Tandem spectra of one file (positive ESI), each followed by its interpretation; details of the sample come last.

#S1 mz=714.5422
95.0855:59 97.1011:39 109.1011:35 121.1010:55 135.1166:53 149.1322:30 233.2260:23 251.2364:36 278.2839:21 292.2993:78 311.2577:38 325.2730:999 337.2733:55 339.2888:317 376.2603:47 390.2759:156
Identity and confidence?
Likely formula C40H76NO7P ([M+H]+, ion C40H77NO7P+). tR 57.5 min.
Assigned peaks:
- 95.0855 = C7H11+
- 121.1010 = C9H13+
- 135.1166 = C10H15+
- 292.2993 = C20H38N+
- 325.2730 = C20H37O3+
- 337.2733 = C21H37O3+
- 339.2888 = C21H39O3+
- 376.2603 = C19H39NO4P+
- 390.2759 = C20H41NO4P+

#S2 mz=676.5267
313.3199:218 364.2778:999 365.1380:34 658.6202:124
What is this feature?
Ion formula probably C37H75NO7P+. A better scan would help confirm this. tR 58.1 min.

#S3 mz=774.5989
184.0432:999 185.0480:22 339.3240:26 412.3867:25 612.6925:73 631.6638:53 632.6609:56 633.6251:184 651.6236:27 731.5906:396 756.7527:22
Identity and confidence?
Ion formula probably C43H85NO8P+. tR 58.1 min.
Assigned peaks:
- 731.5906 = C42H84O7P+

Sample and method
Species: Homo sapiens
Mass spectrometer: LTQ Orbitrap Velos
Study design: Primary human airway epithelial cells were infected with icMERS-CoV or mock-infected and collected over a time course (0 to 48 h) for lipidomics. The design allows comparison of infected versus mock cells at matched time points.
Preparation in this study: MPLEx chloroform/methanol extraction; lipid (organic) phase analysed by LC-MS/MS on LTQ Orbitrap Velos, positive mode, HSS T3 column.
Extract: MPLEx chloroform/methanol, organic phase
Treatment: mock infection
Method: lipidomics, positive mode, LTQ Orbitrap Velos, HSS T3 column
Material: primary human airway epithelial cells
Time: 36 h
Study: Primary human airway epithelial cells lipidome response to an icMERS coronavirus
